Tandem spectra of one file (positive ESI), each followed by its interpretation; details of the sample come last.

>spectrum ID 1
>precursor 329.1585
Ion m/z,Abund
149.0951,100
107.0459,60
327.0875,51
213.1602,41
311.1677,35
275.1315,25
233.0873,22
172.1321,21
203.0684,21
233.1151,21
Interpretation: Best ion formula, uncertain: C16H25O7+. A better scan would help confirm this. Much of the strong signal is not assigned to this ion. RT 146 s.

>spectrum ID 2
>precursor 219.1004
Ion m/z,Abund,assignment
219.1016,100,precursor
189.0912,17,C12H13O2+ (loss of CH2O)
174.0653,13,
201.0890,9,C13H13O2+ (loss of H2O)
186.0714,7,
169.0657,7,
159.0801,5,C11H11O+ (loss of C2H4O2)
83.0839,3,C6H11+
132.1020,3,
145.0662,3,
Interpretation: The ion is C13H15O3+. A better scan would help confirm this. (p = 0.98). RT 164 s.

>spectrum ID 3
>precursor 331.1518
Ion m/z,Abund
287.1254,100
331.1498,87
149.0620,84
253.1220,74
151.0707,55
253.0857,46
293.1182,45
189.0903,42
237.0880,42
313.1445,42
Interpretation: Best ion formula, uncertain: C19H23O5+. Much of the strong signal is not assigned to this ion. RT 172 s.

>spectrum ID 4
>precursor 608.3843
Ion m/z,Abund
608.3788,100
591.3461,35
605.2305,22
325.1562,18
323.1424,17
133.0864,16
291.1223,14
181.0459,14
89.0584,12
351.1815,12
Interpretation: Best ion formula, uncertain: C26H58NO14+. RT 171 s.

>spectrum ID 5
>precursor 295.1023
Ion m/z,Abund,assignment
133.0495,100,C5H9O4+
259.0819,39,C11H15O7+ (loss of 2 H2O)
145.0469,36,
115.0381,28,C5H7O3+
97.0261,26,
277.0889,17,C11H17O8+ (loss of H2O)
241.0775,15,
95.0508,15,
146.0500,14,
127.0363,13,
Interpretation: C11H19O9+; most likely C11H18O9 as [M+H]+. No structure assigned. (p = 0.71). RT 154 s.

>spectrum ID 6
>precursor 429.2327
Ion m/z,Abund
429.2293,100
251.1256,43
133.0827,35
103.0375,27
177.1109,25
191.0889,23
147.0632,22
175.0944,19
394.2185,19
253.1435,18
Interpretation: The ion is C18H37O11+. A better scan would help confirm this. RT 158 s.

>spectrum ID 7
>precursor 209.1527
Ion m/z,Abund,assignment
209.1542,100,precursor
191.1418,51,C13H19O+ (loss of H2O)
109.1045,43,
99.0437,37,C5H7O2+
153.0902,31,C9H13O2+ (loss of C4H8)
151.1115,26,C10H15O+ (loss of C3H6O)
111.0804,26,C7H11O+ (loss of C6H10O)
149.0653,24,
173.1312,23,C13H17+ (loss of 2 H2O)
190.1045,22,
Interpretation: C13H21O2+; most likely C13H20O2 as [M+H]+. No structure assigned. (p = 0.87). RT 158 s.
Candidates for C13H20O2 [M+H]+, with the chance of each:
  CC(=O)C=CC12OC1(C)CCCC2(C)C: 0.38
  1,4,7-trimethyl-5-(2-oxopropyl)bicyclo[3.2.0]heptan-6-one, CC(=O)CC12C(=O)C(C)C1(C)CCC2C: 0.07
  Nectriatone C, CC(=O)C=CC1(C)C(C)CCC(=O)C1C: 0.06
  none of these: 0.49

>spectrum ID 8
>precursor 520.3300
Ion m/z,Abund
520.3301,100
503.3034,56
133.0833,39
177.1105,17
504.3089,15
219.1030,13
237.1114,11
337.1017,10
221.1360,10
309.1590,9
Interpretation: The ion is C22H50NO12+. A better scan would help confirm this. RT 159 s.

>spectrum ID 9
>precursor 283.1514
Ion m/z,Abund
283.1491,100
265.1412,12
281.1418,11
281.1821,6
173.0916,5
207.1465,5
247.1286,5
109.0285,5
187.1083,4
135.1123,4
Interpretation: Neutral losses: H2O to 265.1412, 2 H2O to 247.1286. Formula: undetermined. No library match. RT 150 s.

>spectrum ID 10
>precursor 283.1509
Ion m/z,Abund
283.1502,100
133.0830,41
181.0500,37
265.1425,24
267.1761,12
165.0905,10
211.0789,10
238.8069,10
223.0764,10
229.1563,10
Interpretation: Best ion formula, uncertain: C15H23O5+. A better scan would help confirm this. RT 173 s.

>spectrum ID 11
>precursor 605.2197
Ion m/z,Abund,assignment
605.2231,100,precursor
365.1263,7,C11H25O13+
445.1906,7,C17H33O13+
249.1136,5,
431.1727,5,C16H31O13+
345.1202,5,
145.0460,5,C4H10NaO4+
133.0826,5,
151.0380,5,C8H7O3+
181.0518,4,
Interpretation: [M+Na]+ of C28H38O13; a weak lead is Lyoniresinol 9'-glucoside, COc1cc(C2c3c(cc(OC)c(O)c3OC)CC(CO)C2COC2OC(CO)C(O)C(O)C2O)cc(OC)c1O or something close to it. A better scan would help confirm this. (p = 0.58). RT 165 s.
Candidates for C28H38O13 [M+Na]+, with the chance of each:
  Lyoniresinol 9'-glucoside, COc1cc(C2c3c(cc(OC)c(O)c3OC)CC(CO)C2COC2OC(CO)C(O)C(O)C2O)cc(OC)c1O: 0.58
  Lyoniresinol 9-glucoside, COc1cc(C2c3c(cc(OC)c(O)c3OC)CC(COC3OC(CO)C(O)C(O)C3O)C2CO)cc(OC)c1O: 0.10
  none of these: 0.32

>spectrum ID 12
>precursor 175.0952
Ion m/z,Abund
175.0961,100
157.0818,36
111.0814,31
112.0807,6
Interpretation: The ion is C8H15O4+. A better scan would help confirm this. RT 160 s.

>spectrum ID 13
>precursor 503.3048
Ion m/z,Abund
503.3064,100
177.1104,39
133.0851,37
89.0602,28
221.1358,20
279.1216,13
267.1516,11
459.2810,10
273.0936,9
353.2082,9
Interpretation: [M+H]+ of C22H46O12, probably undecaethylene glycol, OCCOCCOCCOCCOCCOCCOCCOCCOCCOCCOCCO. RT 160 s.

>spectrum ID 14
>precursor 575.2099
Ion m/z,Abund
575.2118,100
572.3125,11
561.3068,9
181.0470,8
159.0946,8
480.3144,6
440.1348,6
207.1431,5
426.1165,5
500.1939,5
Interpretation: Best ion formula, uncertain: C27H36NaO12+. A better scan would help confirm this. RT 172 s.

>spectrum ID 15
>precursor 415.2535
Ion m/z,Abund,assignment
415.2518,100,precursor
133.0840,52,C6H13O3+
177.1119,33,C8H17O4+
89.0588,14,C4H9O2+
221.1378,14,C10H21O5+
371.2275,9,C16H35O9+ (loss of C2H4O)
107.0728,6,
265.1631,6,C12H25O6+
413.2290,6,
239.1437,5,
Interpretation: Tentatively Nonaethylene glycol, OCCOCCOCCOCCOCCOCCOCCOCCOCCO (C18H38O10, [M+H]+). A better scan would help confirm this. (p = 0.56). RT 153 s.
Candidates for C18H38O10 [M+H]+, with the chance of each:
  Nonaethylene glycol, OCCOCCOCCOCCOCCOCCOCCOCCOCCO: 0.56
  OCCOCCOCCOCCOCCOCC(O)CCC(CO)(CO)CO: 0.06
  OCCOCCOCCOCC(COCCO)COCCOCCOCCO: 0.05
  none of these: 0.33

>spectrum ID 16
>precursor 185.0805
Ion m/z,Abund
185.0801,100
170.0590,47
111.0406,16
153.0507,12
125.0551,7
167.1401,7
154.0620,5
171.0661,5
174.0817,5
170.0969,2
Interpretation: The ion is C9H13O4+. A better scan would help confirm this. RT 162 s.

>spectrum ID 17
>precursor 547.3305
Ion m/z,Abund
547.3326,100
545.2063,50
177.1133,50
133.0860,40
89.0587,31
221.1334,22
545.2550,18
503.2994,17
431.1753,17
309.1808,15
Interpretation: The ion is C24H51O13+. A better scan would help confirm this. RT 166 s.

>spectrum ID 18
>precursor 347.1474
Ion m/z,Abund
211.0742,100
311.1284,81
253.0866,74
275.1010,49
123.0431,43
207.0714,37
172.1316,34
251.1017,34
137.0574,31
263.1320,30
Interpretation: Best ion formula, uncertain: C19H23O6+. A better scan would help confirm this. Much of the strong signal is not assigned to this ion. RT 146 s.

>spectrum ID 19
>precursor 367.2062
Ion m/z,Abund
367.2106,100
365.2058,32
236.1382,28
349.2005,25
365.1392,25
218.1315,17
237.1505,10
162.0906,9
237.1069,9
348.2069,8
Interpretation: Best ion formula, uncertain: C18H32NaO6+. A better scan would help confirm this. RT 172 s.

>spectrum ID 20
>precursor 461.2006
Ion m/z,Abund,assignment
459.2784,100,
133.0488,88,C5H9O4+
245.1169,78,C15H17O3+
263.1280,78,C15H19O4+
209.1160,70,C12H17O3+
149.0572,64,
203.0696,57,C12H11O3+
133.0855,56,C6H13O3+
173.0959,50,C12H13O+
191.1043,47,C12H15O2+
Interpretation: The ion is C21H33O11+. (p = 1.00). RT 154 s.

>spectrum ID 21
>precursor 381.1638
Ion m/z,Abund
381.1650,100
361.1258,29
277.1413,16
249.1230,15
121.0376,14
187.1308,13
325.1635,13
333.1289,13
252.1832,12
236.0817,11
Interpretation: Neutral losses: C5H8O4 to 249.1230. Formula: undetermined. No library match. RT 170 s.

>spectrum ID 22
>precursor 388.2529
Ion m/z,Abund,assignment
371.2267,100,C16H35O9+ (loss of NH3)
388.2542,33,precursor
372.2295,14,
133.0853,10,C6H13O3+
207.1347,9,
177.1126,8,C8H17O4+
89.0580,4,
327.2014,3,
221.1385,3,
Interpretation: [M+NH4]+ of C16H34O9, probably Octaethylene glycol, OCCOCCOCCOCCOCCOCCOCCOCCO. Class: Organooxygen compounds. (p = 0.89). RT 147 s.
Candidates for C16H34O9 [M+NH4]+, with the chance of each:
  Octaethylene glycol, OCCOCCOCCOCCOCCOCCOCCOCCO: 0.89
  none of these: 0.11

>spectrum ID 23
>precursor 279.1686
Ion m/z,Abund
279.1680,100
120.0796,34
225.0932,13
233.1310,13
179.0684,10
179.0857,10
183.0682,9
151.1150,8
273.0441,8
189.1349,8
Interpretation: The ion is C15H23N2O3+. A better scan would help confirm this. RT 160 s.

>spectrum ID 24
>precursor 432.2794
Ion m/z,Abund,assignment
415.2536,100,C18H39O10+ (loss of NH3)
432.2798,76,precursor
416.2573,17,
177.1130,9,
133.0840,7,
221.1392,5,
89.0594,5,C4H9O2+
Interpretation: [M+NH4]+ of C18H38O10, probably Nonaethylene glycol, OCCOCCOCCOCCOCCOCCOCCOCCOCCO. (p = 0.86). RT 154 s.
Candidates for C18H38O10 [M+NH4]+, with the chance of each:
  Nonaethylene glycol, OCCOCCOCCOCCOCCOCCOCCOCCOCCO: 0.86
  none of these: 0.14

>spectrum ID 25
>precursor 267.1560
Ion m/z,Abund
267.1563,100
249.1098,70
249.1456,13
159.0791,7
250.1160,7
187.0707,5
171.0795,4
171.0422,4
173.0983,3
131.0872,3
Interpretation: The ion is C13H24NaO4+. RT 157 s.

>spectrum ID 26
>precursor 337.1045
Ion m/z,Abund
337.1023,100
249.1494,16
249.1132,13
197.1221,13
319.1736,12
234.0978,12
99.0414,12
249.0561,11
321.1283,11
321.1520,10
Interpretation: Best ion formula, uncertain: C18H18NaO5+. Another ion of the same compound would help confirm this. RT 167 s.

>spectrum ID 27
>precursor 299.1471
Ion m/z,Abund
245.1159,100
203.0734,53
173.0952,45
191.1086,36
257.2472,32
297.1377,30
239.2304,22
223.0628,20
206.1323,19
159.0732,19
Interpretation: Neutral losses: 3 H2O to 245.1159. Formula: undetermined. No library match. RT 146 s.

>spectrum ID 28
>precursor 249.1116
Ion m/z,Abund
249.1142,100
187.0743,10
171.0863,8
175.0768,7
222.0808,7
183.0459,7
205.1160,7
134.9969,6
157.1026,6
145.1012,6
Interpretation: Small ions: 145.1012 C11H13+. Formula: undetermined. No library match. RT 149 s.

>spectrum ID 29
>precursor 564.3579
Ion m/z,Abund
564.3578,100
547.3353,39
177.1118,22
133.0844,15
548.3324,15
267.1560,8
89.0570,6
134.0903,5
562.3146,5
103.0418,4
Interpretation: Best ion formula, uncertain: C24H54NO13+. RT 174 s.

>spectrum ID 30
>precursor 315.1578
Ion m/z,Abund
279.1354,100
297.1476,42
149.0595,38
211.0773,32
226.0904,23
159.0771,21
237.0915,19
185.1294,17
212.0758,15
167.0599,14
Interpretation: Neutral losses: H2O to 297.1476, 2 H2O to 279.1354. Formula: undetermined. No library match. RT 166 s.

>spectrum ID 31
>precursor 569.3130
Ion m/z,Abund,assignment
569.3145,100,precursor
181.0475,20,
343.0941,7,
182.0531,6,
237.1154,5,
219.0983,5,
249.1129,4,C14H17O4+
167.0705,4,C9H11O3+
337.1042,3,
301.0974,3,
Interpretation: Tentatively dodecaethylene glycol, OCCOCCOCCOCCOCCOCCOCCOCCOCCOCCOCCOCCO (C24H50O13, [M+Na]+). Another ion of the same compound would help confirm this. (p = 0.54). RT 161 s.

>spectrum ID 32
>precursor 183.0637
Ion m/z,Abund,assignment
183.0637,100,precursor
123.0431,53,C7H7O2+ (loss of C2H4O2)
155.0691,34,C8H11O3+ (loss of CO)
95.0468,20,
159.9655,14,
153.0572,10,
170.0516,8,
165.0551,8,C9H9O3+ (loss of H2O)
165.0900,8,
167.1013,8,
Interpretation: Tentatively Syringaldehyde, COc1cc(C=O)cc(OC)c1O (C9H10O4, [M+H]+). Class: Phenols. A better scan would help confirm this. (p = 0.62). RT 160 s.
Candidates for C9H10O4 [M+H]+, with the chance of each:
  Syringaldehyde, COc1cc(C=O)cc(OC)c1O: 0.62
  none of these: 0.38

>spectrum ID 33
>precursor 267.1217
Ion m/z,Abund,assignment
249.1120,100,C14H17O4+ (loss of H2O)
250.1155,13,
189.0916,8,C12H13O2+ (loss of C2H6O3)
219.0977,6,
126.1066,6,
190.0905,6,
231.1031,5,
187.0777,5,
157.0693,5,
251.1237,4,
Interpretation: C14H19O5+; most likely C14H18O5 as [M+H]+. No structure assigned. A better scan would help confirm this. (p = 0.77). RT 146 s.

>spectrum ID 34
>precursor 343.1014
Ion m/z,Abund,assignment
181.0479,100,C9H9O4+
343.0991,12,precursor
173.0907,11,
213.1618,10,
325.0873,9,
185.1660,8,
163.0726,7,
341.2015,7,
182.0555,6,
341.1606,6,
Interpretation: C15H19O9+; most likely C15H18O9 as [M+H]+. No structure assigned. A better scan would help confirm this. (p = 0.77). RT 166 s.

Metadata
Sample origin: Homo sapiens
Instrument: maXis
Preparation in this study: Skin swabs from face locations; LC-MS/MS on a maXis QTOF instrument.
Material: facial skin swab
Treatment: Colgate facial cleanser
Time: day 1, 4 hours after first use
Project: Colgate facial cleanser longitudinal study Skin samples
Tags: Facial cleanser, skin, temporal
